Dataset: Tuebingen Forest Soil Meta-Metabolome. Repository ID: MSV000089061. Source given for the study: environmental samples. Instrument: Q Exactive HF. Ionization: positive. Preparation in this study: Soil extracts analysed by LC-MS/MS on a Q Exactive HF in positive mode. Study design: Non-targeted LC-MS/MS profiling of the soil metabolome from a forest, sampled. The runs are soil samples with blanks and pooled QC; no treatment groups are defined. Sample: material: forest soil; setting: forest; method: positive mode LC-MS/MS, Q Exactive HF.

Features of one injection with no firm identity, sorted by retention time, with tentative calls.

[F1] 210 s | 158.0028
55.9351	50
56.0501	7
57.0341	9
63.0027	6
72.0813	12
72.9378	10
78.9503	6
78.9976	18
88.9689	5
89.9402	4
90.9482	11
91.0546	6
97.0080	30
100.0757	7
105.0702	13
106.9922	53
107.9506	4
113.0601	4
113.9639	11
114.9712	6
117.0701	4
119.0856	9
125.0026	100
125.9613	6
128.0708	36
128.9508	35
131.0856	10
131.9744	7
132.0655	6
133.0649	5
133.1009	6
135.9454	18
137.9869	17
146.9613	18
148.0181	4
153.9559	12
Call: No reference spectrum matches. No confident formula.

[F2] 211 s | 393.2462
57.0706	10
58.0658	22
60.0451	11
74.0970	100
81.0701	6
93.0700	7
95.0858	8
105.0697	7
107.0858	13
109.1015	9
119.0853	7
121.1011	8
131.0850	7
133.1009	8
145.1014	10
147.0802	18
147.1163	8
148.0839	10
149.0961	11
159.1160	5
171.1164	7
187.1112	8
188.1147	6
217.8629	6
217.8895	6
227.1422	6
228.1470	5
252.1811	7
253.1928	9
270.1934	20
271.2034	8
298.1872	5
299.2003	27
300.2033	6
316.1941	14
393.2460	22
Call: Ion formula C22H34NO5+; adduct and structure open. What was isolated is the M+1 isotope of that ion.

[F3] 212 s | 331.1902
59.0498	18	C3H7O+
74.0970	45
93.0701	9	C7H9+
95.0859	12	C7H11+
107.0857	18	C8H11+
119.0858	9	C9H11+
121.1013	11
131.0855	9
145.0648	12	C10H9O+
145.1013	10
147.0806	10	C10H11O+
149.0959	9
157.1011	10	C12H13+
159.1170	13
164.1070	20
167.1066	43	C10H15O2+
171.0807	20	C12H11O+
183.1162	9	C14H15+
185.0951	9
203.1065	100	C13H15O2+
204.1096	16
205.1223	14	C13H17O2+
215.1065	14	C14H15O2+
227.1429	39	C16H19O+
229.1216	14
233.1170	13	C14H17O3+ (loss of C6H10O)
243.1725	13
251.1275	22	C14H19O4+ (loss of C6H8)
267.1745	15	C19H23O+ (loss of CH2O2 + H2O)
273.1474	21
279.1210	10
285.1841	22
303.1946	12
313.1787	18
314.1776	10
331.1891	67	precursor
Call: [M+H]+ of C20H26O4; probably 15-Hydroxy-7-oxodehydroabietic acid, CC(C)(O)c1ccc2c(c1)C(=O)CC1C(C)(C(=O)O)CCCC21C or a near isomer.
Possible structures for C20H26O4 [M+H]+ (probability): 0.45 15-Hydroxy-7-oxodehydroabietic acid, CC(C)(O)c1ccc2c(c1)C(=O)CC1C(C)(C(=O)O)CCCC21C; 0.55 not listed

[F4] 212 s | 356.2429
57.0705	10	C4H9+
73.0651	4	C4H9O+
74.0970	100	C4H12N+
75.1001	5
95.0859	3
106.0653	3
107.0855	3
109.1011	3
117.0909	3
145.1006	3
148.0754	12	C9H10NO+
148.1119	11	C10H14N+
149.0961	3
157.1009	3
169.1008	3
171.1161	4
174.0912	3
188.1061	5
190.1225	17	C12H16NO+
195.1161	5
197.1321	4
199.1114	3
201.0899	5
211.1102	4
230.1542	6
239.1051	4
251.1785	4
253.1569	7
257.1174	7
270.1857	16	C18H24NO+ (loss of CH10O4)
298.1803	4
299.1635	4
299.1985	5
312.2322	11
316.1885	4
316.2257	3
Call: Best ion formula, uncertain: C19H34NO5+.

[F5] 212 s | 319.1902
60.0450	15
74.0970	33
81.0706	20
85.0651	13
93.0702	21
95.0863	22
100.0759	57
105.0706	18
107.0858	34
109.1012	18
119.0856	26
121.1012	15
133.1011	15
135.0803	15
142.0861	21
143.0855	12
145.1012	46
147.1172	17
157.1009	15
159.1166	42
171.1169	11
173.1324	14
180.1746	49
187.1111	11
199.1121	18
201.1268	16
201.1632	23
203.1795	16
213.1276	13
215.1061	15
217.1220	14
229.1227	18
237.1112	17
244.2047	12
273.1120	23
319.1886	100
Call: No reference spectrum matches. No confident formula. Low-mass fragments fit 171.1169 C13H15+, 143.0855 C11H11+, 142.0861 C7H12NO2+, 135.0803 C9H11O+, 119.0856 C9H11+, 109.1012 C8H13+, 107.0858 C8H11+, 100.0759 C5H10NO+, 93.0702 C7H9+, 85.0651 C5H9O+, 74.0970 C4H12N+.

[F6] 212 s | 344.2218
57.0705	10	C4H9+
60.0450	10	C2H6NO+
71.0497	11	C4H7O+
74.0970	100	C4H12N+
81.0705	8	C6H9+
85.0653	46	C5H9O+
105.0699	11	C8H9+
107.0857	16	C8H11+
109.1014	9	C8H13+
119.0856	9	C9H11+
131.0857	10
133.1013	9
143.0856	8	C11H11+
145.1012	12
147.0802	12	C10H11O+
157.1007	9	C12H13+
171.1169	9	C13H15+
183.1165	8	C14H15+
185.1326	8	C14H17+
195.1170	8	C15H15+
197.1322	12	C15H17+
211.1118	8	C15H15O+
213.1283	18	C15H17O+
225.1272	26	C16H17O+
239.1791	13	C18H23+
241.1226	8	C16H17O2+
241.1586	9	C17H21O+
267.1740	33	C19H23O+ (loss of C2H7NO2)
269.1897	13	C19H25O+ (loss of C2H5NO2)
283.1682	10
285.1845	34	C19H25O2+ (loss of C2H5NO)
287.1285	9
287.1991	13
301.1786	11
302.2123	10	C19H28NO2+ (loss of C2H2O)
344.2220	37	precursor
Call: Best ion formula, uncertain: C21H30NO3+.

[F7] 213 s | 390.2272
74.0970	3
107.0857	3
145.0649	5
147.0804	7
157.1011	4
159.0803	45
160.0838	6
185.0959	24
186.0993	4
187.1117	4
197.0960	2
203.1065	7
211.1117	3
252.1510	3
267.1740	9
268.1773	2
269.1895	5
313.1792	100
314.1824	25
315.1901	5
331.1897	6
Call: Ion C22H32NO5+, likely [M+NH4]+ of C22H28O5; structure open.

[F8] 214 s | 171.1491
55.0550	17	C4H7+
56.0501	6	C3H6N+
57.0342	100	C3H5O+
57.0706	32	C4H9+
58.0657	8	C3H8N+
62.0607	31	C2H8NO+
71.0861	22	C5H11+
72.0450	87	C3H6NO+ (loss of C6H13N)
83.0861	23	C6H11+ (loss of C3H8N2O)
86.0606	7	C4H8NO+ (loss of C5H11N)
87.0444	9
89.0714	97	C3H9N2O+ (loss of C6H10)
89.9403	12
90.9037	19
97.0079	7
105.0548	12
107.9505	10
122.0190	10
125.9614	8
126.0551	6
128.0709	7
130.9668	13
131.0858	18
131.9297	20
132.0656	12
132.0805	20
143.0856	12
145.1013	13
146.0813	59
148.9773	33
149.9404	37
150.0136	13
156.0934	8
156.1750	24
159.1041	9
171.1491	73	precursor
Call: Ion C9H19N2O+, likely [M+H]+ of C9H18N2O; structure open.

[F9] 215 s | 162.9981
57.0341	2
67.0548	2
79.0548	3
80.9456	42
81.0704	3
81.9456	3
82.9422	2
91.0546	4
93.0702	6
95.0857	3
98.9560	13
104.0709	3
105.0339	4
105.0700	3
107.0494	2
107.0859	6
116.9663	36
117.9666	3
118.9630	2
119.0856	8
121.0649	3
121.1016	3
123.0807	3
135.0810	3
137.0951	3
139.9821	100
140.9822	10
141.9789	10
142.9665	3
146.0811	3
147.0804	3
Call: Reads as inorganic or metal-containing ion.

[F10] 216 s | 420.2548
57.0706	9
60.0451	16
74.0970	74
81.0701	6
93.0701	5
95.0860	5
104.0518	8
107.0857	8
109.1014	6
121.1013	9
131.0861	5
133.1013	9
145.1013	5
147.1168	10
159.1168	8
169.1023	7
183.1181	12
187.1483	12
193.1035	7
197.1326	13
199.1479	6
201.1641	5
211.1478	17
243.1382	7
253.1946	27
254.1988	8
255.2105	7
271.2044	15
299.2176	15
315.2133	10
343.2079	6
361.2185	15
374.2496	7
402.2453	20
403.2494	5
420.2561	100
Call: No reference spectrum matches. No confident formula. Neutral losses: H2O to 402.2453. Low-mass fragments fit 109.1014 C8H13+, 107.0857 C8H11+, 95.0860 C7H11+, 93.0701 C7H9+, 81.0701 C6H9+, 74.0970 C4H12N+.

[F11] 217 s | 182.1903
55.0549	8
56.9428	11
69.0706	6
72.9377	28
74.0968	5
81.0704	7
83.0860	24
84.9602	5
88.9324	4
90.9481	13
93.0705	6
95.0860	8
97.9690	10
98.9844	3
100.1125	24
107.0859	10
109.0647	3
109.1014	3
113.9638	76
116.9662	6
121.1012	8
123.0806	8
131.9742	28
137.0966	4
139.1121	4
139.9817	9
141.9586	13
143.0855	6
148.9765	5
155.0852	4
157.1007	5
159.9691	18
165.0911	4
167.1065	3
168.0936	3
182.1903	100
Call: Best ion formula, uncertain: C12H24N+. Much of the strong signal is not assigned to this ion.

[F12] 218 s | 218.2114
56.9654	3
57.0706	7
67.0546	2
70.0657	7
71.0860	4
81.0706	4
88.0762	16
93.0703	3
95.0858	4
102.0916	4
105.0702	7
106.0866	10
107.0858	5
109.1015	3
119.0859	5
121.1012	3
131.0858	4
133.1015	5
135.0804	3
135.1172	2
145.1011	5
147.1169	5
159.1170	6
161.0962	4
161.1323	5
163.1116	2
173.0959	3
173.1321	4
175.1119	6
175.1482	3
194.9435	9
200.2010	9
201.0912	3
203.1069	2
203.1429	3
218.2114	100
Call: Ion formula C12H28NO2+; adduct and structure open.

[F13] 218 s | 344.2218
57.0706	9	C4H9+
60.0451	11	C2H6NO+
74.0970	100	C4H12N+
81.0704	10	C6H9+
85.0653	31	C5H9O+
93.0702	8	C7H9+
95.0861	9	C7H11+
105.0704	10	C8H9+
107.0859	14	C8H11+
109.1014	8	C8H13+
119.0857	14	C9H11+
121.1018	10
133.1017	8
143.0858	9	C11H11+
145.1015	10
147.0806	15	C10H11O+
157.1015	10	C12H13+
159.1169	8
183.1169	9	C14H15+
185.1325	8	C14H17+
187.1114	8	C13H15O+
197.1328	11	C15H17+
201.1272	8	C14H17O+
213.1277	12	C15H17O+
225.1273	17	C16H17O+
227.1431	8	C16H19O+
241.1584	10	C17H21O+
256.1336	14	C16H18NO2+ (loss of C5H12O)
267.1746	20	C19H23O+ (loss of C2H7NO2)
269.1898	14	C19H25O+ (loss of C2H5NO2)
283.1691	12	C19H23O2+ (loss of C2H7NO)
285.1833	28
301.1797	7	C19H25O3+ (loss of C2H5N)
302.2111	11	C19H28NO2+ (loss of C2H2O)
316.1543	8
344.2225	35	precursor
Call: Best ion formula, uncertain: C21H30NO3+.

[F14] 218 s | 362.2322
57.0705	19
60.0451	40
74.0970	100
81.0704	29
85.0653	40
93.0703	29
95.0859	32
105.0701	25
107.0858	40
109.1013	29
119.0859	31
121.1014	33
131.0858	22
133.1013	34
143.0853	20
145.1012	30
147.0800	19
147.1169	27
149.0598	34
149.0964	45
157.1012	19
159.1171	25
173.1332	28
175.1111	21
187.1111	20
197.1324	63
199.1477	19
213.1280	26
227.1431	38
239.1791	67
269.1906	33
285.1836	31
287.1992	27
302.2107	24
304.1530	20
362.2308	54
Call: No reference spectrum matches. No confident formula. Neutral losses: C2H4O2 to 302.2107. Low-mass fragments fit 157.1012 C12H13+, 143.0853 C11H11+, 119.0859 C9H11+, 109.1013 C8H13+, 107.0858 C8H11+, 105.0701 C8H9+, 95.0859 C7H11+, 93.0703 C7H9+, 85.0653 C5H9O+, 81.0704 C6H9+.

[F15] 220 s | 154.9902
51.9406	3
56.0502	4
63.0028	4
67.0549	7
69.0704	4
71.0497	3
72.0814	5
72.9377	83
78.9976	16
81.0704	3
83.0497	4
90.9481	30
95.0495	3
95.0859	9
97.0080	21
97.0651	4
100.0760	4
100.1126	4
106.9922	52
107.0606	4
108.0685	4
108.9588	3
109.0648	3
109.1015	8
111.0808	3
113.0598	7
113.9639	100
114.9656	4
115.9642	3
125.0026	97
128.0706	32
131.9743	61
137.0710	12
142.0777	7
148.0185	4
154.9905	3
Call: Likely iron adduct ion: FeC4H7N2O+.

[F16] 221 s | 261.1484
57.0706	38	C4H9+
58.0658	100
69.0343	15	C4H5O+
81.0705	17	C6H9+
93.0703	25	C7H9+
95.0860	15	C7H11+
105.0702	23	C8H9+
107.0859	45	C8H11+
109.0650	27	C7H9O+
119.0857	23	C9H11+
121.0649	20	C8H9O+
121.1019	13
131.0855	23
133.1017	14
145.1011	18
147.0803	15	C10H11O+
147.1167	15
157.1013	15	C12H13+
159.0806	21	C11H11O+
159.1167	20
161.0597	44	C10H9O2+
161.0960	14	C11H13O+
171.1167	19	C13H15+ (loss of C3H6O3)
173.1323	19
175.1113	14	C12H15O+ (loss of C4H6O2)
187.1121	13	C13H15O+ (loss of C3H6O2)
189.0916	22	C12H13O2+ (loss of C4H8O)
189.1270	15	C13H17O+ (loss of C3H4O2)
197.1323	32	C15H17+ (loss of CH2O2 + H2O)
199.1116	17	C14H15O+ (loss of C2H6O2)
215.1429	70	C15H19O+ (loss of CH2O2)
216.1484	18
217.1225	38	C14H17O2+ (loss of C2H4O)
245.1176	17	C15H17O3+ (loss of CH4)
245.1525	16
261.1494	75	precursor
Call: Ion C16H21O3+, likely [M+H]+ of C16H20O3; structure open.
